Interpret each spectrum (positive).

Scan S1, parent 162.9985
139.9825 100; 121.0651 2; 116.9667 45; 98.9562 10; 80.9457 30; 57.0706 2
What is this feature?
Likely inorganic or metal-containing ion. Retention 0.5 min.

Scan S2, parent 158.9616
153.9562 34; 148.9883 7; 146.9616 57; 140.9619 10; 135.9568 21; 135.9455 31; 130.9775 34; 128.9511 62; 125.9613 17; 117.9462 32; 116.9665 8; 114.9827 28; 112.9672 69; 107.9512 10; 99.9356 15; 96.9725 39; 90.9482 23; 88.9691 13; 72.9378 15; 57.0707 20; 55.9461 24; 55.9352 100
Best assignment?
Likely inorganic or metal-containing ion. Retention 0.5 min.

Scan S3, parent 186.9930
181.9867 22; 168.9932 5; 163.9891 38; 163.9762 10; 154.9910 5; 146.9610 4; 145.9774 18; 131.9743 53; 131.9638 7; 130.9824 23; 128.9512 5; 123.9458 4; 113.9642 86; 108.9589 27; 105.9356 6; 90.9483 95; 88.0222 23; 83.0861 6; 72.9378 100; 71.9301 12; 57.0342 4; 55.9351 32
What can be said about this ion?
Likely inorganic or metal-containing ion. Retention 0.5 min.

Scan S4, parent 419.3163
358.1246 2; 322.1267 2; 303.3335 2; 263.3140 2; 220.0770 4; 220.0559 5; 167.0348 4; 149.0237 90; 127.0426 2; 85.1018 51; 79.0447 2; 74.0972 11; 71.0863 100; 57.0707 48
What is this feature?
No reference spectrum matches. No formula scored well. Low-mass fragments fit 149.0237 C8H5O3+, 85.1018 C6H13+, 74.0972 C4H12N+, 71.0863 C5H11+. Retention 0.5 min.

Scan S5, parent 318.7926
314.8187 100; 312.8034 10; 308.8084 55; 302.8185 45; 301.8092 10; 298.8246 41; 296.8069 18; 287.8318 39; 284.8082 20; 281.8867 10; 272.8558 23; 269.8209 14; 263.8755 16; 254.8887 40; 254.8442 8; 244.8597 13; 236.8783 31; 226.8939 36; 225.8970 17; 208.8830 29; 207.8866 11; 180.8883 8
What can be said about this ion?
Likely inorganic or metal-containing ion. Retention 0.7 min.

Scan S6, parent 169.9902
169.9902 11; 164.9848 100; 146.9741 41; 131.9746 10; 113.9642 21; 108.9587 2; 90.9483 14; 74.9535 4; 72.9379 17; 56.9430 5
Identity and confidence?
Likely inorganic or metal-containing ion. Retention 0.7 min.

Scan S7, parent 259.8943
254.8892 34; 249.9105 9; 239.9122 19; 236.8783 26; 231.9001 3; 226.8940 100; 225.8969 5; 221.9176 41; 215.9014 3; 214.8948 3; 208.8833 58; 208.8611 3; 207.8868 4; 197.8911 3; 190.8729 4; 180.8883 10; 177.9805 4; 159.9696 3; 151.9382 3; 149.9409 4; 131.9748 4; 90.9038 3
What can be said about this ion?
Likely inorganic or metal-containing ion. Retention 0.7 min.

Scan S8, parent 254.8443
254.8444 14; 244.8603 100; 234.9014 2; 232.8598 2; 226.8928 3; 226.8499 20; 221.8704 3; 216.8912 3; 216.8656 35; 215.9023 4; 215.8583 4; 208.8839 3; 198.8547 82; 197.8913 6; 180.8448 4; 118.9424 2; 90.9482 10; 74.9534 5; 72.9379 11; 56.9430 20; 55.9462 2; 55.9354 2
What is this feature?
Likely inorganic or metal-containing ion. Retention 0.7 min.

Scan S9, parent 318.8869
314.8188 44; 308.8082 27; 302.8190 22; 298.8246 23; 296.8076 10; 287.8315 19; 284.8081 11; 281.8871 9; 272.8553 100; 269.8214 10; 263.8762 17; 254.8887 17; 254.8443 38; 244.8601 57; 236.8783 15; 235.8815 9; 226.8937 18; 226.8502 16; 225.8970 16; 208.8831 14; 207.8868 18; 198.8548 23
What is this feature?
Likely inorganic or metal-containing ion. Retention 0.7 min.

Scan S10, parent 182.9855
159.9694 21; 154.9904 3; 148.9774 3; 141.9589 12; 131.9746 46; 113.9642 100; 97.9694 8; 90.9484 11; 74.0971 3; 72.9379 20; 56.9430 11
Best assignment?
Likely inorganic or metal-containing ion. Retention 0.7 min.

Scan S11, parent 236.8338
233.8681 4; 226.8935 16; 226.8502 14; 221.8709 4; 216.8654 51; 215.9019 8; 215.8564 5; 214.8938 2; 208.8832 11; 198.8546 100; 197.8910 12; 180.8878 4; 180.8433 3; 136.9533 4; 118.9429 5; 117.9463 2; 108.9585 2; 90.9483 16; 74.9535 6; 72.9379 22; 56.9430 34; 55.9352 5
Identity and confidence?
Likely inorganic or metal-containing ion. Retention 0.7 min.

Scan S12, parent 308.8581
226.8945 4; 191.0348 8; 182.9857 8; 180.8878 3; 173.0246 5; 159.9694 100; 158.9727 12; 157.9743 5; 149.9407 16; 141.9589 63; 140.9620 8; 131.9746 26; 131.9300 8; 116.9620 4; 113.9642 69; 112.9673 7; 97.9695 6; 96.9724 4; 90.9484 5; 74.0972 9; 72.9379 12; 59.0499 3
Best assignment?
Likely inorganic or metal-containing ion. Retention 0.7 min.

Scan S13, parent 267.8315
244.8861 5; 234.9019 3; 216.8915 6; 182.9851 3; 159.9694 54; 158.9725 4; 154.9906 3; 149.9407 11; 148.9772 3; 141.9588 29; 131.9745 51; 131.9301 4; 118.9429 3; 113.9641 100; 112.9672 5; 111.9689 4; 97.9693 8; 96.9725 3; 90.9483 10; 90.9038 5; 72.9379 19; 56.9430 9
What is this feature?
Likely inorganic or metal-containing ion. Retention 0.7 min.

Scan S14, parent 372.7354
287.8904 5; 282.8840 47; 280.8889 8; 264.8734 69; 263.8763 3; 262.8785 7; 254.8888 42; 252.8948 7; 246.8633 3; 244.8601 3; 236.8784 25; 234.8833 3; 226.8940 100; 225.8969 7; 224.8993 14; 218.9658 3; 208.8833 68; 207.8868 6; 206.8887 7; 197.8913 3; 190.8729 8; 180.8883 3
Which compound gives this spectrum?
Likely inorganic or metal-containing ion. Retention 0.8 min.

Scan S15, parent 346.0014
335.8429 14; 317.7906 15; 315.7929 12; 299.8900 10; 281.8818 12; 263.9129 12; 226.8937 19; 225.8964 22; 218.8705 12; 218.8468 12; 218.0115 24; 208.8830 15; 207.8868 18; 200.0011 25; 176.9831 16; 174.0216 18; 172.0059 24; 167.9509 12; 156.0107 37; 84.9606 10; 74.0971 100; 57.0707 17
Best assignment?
Likely inorganic or metal-containing ion. Retention 0.8 min.

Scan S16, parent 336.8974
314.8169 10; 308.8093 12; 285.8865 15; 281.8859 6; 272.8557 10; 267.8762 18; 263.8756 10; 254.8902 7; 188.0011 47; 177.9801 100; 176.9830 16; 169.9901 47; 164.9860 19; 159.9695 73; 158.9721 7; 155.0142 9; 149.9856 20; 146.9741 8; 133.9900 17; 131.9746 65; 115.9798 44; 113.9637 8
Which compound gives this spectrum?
Likely inorganic or metal-containing ion. Retention 0.8 min.

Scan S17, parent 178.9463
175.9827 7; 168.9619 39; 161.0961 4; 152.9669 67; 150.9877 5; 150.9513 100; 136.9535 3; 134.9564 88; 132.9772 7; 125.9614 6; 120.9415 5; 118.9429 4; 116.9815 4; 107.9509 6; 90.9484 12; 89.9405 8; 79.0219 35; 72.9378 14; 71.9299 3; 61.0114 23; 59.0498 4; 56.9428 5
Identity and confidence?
Likely inorganic or metal-containing ion. Retention 0.8 min.

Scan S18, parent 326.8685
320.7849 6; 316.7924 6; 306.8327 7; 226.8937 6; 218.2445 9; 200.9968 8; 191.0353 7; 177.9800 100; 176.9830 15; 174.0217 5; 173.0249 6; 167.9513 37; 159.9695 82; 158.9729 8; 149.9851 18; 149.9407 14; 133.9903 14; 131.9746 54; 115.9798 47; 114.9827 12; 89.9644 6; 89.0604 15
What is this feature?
Likely inorganic or metal-containing ion. Retention 0.8 min.

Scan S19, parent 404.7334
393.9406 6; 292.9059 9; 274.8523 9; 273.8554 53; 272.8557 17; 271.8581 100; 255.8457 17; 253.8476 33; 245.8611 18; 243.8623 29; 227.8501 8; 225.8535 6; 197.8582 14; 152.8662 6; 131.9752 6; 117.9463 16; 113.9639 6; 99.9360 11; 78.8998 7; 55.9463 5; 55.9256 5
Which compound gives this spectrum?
Likely inorganic or metal-containing ion. Retention 0.8 min.

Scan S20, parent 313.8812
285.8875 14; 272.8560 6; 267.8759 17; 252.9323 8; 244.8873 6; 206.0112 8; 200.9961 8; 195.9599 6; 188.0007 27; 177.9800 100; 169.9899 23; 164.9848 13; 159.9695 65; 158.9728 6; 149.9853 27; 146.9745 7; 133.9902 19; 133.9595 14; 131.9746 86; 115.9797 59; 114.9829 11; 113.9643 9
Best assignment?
Likely inorganic or metal-containing ion. Retention 0.8 min.

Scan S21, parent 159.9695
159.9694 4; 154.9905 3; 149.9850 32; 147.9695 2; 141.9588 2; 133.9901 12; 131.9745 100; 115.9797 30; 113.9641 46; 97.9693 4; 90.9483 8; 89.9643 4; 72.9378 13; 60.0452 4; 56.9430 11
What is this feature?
Likely inorganic or metal-containing ion. Retention 0.8 min.

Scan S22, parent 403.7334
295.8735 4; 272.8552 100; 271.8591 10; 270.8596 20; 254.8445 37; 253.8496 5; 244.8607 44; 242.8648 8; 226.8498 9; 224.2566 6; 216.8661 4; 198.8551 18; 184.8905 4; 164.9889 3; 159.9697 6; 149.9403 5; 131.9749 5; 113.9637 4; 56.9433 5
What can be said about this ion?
Likely inorganic or metal-containing ion. Retention 0.8 min.

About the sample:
MS platform: Q Exactive HF
Run type: standard
Data set: Native Metabolomics - Chymotrypsin Binding Validation Experiments
Accession: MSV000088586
